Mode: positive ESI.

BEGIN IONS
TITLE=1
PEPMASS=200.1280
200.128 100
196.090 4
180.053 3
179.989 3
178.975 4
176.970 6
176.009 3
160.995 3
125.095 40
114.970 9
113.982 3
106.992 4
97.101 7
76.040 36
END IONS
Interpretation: Ion C10H18NO3+, likely [M+H]+ of C10H17NO3; structure open. Retention time: 4.7 min.

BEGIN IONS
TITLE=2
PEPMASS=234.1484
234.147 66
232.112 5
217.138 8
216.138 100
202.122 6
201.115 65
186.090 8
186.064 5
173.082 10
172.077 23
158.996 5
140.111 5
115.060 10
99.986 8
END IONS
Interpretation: Losses from the precursor: H2O to 216.138. Composition C14H20NO2+; not identified further. A better scan would help confirm this. Confidence 0.96. Retention time: 4.3 min.

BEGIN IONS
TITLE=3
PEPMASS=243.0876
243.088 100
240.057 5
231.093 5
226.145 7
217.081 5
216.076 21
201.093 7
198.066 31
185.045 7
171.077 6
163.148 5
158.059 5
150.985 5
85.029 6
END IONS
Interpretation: Losses from the precursor: HCN to 216.076, CH3NO to 198.066. Tentatively lumichrome, Cc1cc2nc3[nH]c(=O)[nH]c(=O)c3nc2cc1C (C12H10N4O2, [M+H]+). Likely class: Pteridines and derivatives. Confidence 0.57. Retention time: 4.4 min.
Ranked candidates for C12H10N4O2 [M+H]+: lumichrome, Cc1cc2nc3[nH]c(=O)[nH]c(=O)c3nc2cc1C: 0.57; other: 0.43

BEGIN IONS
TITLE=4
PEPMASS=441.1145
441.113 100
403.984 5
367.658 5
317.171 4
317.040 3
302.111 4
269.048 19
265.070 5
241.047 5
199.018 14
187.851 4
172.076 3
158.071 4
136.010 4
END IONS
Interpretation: Best ion formula, uncertain: C21H22NaO9+. A better scan would help confirm this. Retention time: 4.4 min.

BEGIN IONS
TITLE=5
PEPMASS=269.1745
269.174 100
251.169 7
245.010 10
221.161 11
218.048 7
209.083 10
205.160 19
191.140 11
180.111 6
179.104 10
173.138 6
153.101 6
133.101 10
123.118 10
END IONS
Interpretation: Losses from the precursor: CH2O2 + H2O to 205.160, C6H10O4 to 123.118. Ion C15H25O4+, likely [M+H]+ of C15H24O4; structure open. Retention time: 3.5 min.

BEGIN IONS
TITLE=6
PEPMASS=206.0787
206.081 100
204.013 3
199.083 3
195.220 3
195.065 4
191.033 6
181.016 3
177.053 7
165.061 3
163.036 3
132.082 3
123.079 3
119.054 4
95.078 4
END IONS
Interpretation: Composition C9H13NNaO3+; not identified further. This ion alone may not settle the call. Retention time: 3.5 min.

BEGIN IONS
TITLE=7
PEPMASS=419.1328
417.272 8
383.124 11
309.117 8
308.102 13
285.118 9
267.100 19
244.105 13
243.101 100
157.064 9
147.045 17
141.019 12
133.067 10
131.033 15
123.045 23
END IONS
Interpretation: Losses from the precursor: C6H8O6 to 243.101. Ion C21H23O9+, likely [M+H]+ of C21H22O9; structure open. Confidence 0.71. Retention time: 4.4 min.

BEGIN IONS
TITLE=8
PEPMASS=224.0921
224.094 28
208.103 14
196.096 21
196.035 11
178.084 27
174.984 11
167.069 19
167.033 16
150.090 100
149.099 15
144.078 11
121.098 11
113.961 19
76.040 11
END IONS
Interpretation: Losses from the precursor: CO to 196.096. Ion C11H14NO4+, likely [M+H]+ of C11H13NO4; structure open. Retention time: 3.9 min.

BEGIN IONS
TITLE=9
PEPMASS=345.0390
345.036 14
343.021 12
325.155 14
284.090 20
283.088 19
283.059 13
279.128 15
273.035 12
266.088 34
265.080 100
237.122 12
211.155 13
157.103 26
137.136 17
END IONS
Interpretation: Losses from the precursor: SO3 to 265.080. Best ion formula, uncertain: C15H14NaO6S+. This ion alone may not settle the call. Some main peaks are unassigned, so the spectrum may be mixed. Retention time: 4.6 min.

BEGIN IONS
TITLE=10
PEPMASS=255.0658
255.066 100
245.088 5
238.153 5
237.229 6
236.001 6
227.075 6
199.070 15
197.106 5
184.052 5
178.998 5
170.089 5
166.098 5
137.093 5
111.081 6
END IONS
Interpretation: Best ion formula, uncertain: C15H11O4+. A better scan would help confirm this. Retention time: 4.3 min.

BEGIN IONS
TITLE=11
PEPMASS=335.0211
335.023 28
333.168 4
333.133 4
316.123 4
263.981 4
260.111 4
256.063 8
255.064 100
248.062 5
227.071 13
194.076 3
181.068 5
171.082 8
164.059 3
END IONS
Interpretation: Losses from the precursor: SO3 to 255.064. Best ion formula, uncertain: C15H11O7S+. Confidence 0.58. Retention time: 4.3 min.

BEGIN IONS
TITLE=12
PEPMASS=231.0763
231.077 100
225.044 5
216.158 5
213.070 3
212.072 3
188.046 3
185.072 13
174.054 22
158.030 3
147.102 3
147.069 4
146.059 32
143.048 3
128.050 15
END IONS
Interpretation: Losses from the precursor: CH2O2 to 185.072. Ion C12H11N2O3+, likely [M+H]+ of C12H10N2O3; structure open. Likely class: Carboxylic acids and derivatives. A better scan would help confirm this. Confidence 0.93. Retention time: 4.6 min.
Ranked candidates for C12H10N2O3 [M+H]+: 2-(quinoline-2-carbonylamino)acetic acid, O=C(O)CNC(=O)c1ccc2ccccc2n1: 0.44; 2-(isoquinoline-1-carbonylamino)acetic acid, O=C(O)CNC(=O)c1nccc2ccccc12 (in silico): 0.04; other: 0.52

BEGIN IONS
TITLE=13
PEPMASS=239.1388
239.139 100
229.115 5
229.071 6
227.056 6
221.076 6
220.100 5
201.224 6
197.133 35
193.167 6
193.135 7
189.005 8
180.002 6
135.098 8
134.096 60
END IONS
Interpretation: Losses from the precursor: CH2O2 to 193.135. Best ion formula, uncertain: C12H19N2O3+. Confidence 0.85. Retention time: 4.1 min.

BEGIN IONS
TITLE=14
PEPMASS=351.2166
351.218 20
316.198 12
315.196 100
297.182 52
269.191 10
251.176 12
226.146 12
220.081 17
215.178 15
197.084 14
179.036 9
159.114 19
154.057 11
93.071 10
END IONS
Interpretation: Losses from the precursor: 2 H2O to 315.196. Ion C20H31O5+, likely [M+H]+ of C20H30O5; structure open. Confidence 0.76. Retention time: 4.5 min.

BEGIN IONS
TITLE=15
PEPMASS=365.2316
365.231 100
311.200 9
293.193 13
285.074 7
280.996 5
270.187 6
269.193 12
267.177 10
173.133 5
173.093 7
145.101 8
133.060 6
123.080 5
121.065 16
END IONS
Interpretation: Losses from the precursor: 3 H2O to 311.200. Ion C21H33O5+, likely [M+H]+ of C21H32O5; structure open. Retention time: 4.4 min.

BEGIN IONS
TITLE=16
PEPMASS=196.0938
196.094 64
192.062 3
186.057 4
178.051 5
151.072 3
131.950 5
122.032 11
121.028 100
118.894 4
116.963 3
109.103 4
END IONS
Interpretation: Composition C8H15NNaO3+; not identified further. This ion alone may not settle the call. Retention time: 3.5 min.

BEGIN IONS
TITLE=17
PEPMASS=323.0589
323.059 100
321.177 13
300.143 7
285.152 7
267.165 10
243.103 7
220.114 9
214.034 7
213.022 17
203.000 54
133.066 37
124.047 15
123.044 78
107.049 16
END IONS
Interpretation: Ion C15H15O6S+, likely [M+H]+ of C15H14O6S; structure open. Confidence 0.75. Retention time: 4.6 min.

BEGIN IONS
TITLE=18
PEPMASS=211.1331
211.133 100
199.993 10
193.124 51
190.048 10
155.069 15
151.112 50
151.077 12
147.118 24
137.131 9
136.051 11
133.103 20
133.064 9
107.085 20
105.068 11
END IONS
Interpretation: Losses from the precursor: C2H4O2 to 151.112. Ion C12H19O3+, likely [M+H]+ of C12H18O3; structure open. Confidence 0.76. Retention time: 3.8 min.
Ranked candidates for C12H18O3 [M+H]+: Jasmonic acid, CCC=CCC1C(=O)CCC1CC(=O)O: 0.10; other: 0.90

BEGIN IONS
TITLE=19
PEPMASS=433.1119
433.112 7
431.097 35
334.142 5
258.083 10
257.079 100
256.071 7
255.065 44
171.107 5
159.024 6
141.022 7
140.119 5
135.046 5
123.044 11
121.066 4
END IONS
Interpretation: Losses from the precursor: C6H8O6 to 257.079. Best ion formula, uncertain: C21H21O10+. Confidence 0.60. Retention time: 4.1 min.

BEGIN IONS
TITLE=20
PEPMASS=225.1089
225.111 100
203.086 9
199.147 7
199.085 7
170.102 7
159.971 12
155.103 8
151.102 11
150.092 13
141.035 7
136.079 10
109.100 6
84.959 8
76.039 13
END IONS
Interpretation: Composition C10H18NaO4+; not identified further. This ion alone may not settle the call. Retention time: 3.7 min.

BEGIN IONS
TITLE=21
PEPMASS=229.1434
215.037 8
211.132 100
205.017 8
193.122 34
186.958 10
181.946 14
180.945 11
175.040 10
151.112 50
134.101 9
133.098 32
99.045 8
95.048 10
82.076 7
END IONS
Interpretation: Losses from the precursor: H2O to 211.132, 2 H2O to 193.122. Ion C12H21O4+, likely [M+H]+ of C12H20O4; structure open. A better scan would help confirm this. Confidence 0.75. Retention time: 3.8 min.

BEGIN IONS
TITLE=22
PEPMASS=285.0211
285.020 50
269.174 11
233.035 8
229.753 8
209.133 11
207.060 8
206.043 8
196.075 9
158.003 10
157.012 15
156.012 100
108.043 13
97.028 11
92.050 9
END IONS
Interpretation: Tentatively Sulfachloropyridazine, Nc1ccc(S(=O)(=O)Nc2ccc(Cl)nn2)cc1 (C10H9ClN4O2S, [M+H]+). Likely class: Benzene and substituted derivatives. Confidence 0.57. Retention time: 3.9 min.
Ranked candidates for C10H9ClN4O2S [M+H]+: Sulfachloropyridazine, Nc1ccc(S(=O)(=O)Nc2ccc(Cl)nn2)cc1: 0.57; Sulfaclozine, Nc1ccc(S(=O)(=O)Nc2cncc(Cl)n2)cc1: 0.36; other: 0.07

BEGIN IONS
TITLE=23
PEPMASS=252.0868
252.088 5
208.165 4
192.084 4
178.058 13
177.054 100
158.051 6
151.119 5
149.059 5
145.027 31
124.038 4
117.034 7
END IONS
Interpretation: Losses from the precursor: C2H5NO2 to 177.054. Composition C12H14NO5+; not identified further. Likely class: Carboxylic acids and derivatives. A better scan would help confirm this. Confidence 0.94. Retention time: 3.5 min.

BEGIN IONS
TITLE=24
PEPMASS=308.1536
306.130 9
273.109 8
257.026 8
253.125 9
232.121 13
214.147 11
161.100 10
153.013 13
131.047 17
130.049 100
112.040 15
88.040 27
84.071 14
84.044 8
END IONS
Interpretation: Unassigned. Retention time: 4.2 min.

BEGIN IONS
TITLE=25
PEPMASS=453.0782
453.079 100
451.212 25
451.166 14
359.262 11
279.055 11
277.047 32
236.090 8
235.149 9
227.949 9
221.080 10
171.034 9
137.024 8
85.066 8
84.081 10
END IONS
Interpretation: Losses from the precursor: C6H8O6 to 277.047. Retention time: 3.8 min.

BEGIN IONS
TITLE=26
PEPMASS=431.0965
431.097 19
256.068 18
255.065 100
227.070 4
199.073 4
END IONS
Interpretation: Losses from the precursor: C6H8O6 to 255.065. Ion C21H19O10+, likely [M+H]+ of C21H18O10; structure open. Likely class: Isoflavonoids. Confidence 0.84. Retention time: 3.7 min.
Ranked candidates for C21H18O10 [M+H]+: daidzein-7-o-glucuronide, O=C(O)C1OC(Oc2ccc3c(=O)c(-c4ccc(O)cc4)coc3c2)C(O)C(O)C1O: 0.49; Daidzein 4'-O-glucuronide, O=C(O)C1OC(Oc2ccc(-c3coc4cc(O)ccc4c3=O)cc2)C(O)C(O)C1O: 0.06; other: 0.45

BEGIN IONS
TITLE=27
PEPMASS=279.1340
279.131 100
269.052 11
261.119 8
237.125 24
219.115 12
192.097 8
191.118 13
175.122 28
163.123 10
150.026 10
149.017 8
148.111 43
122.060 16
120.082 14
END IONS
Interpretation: Formula candidates: C14H19N2O4+ (score 0.50, explains 69%). The first would be C14H18N2O4 as [M+H]+. Retention time: 3.6 min.

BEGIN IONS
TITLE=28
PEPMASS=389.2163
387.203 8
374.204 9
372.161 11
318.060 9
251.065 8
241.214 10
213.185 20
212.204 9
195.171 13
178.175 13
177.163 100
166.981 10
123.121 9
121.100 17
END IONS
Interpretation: Losses from the precursor: C6H8O6 to 213.185. Best ion formula, uncertain: C19H33O8+. Confidence 0.90. Retention time: 4.3 min.

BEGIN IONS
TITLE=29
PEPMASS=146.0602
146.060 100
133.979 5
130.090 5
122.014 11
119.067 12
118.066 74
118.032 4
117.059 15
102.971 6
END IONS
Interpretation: Losses from the precursor: CO to 118.066. Composition C9H8NO+; not identified further. Likely class: Indoles and derivatives. A better scan would help confirm this. Confidence 0.96. Retention time: 4.0 min.

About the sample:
Organism or sample type: Mus musculus
MS platform: Bruker impact HD (Q-TOF)
Preparation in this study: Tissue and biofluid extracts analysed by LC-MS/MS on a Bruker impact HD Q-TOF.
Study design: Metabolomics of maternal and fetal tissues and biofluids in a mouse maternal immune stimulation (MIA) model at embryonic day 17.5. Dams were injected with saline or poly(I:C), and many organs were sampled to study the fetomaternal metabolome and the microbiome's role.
Time: embryonic day 17.5
Material: urine
Treatment: poly(I:C) (maternal immune stimulation)
Data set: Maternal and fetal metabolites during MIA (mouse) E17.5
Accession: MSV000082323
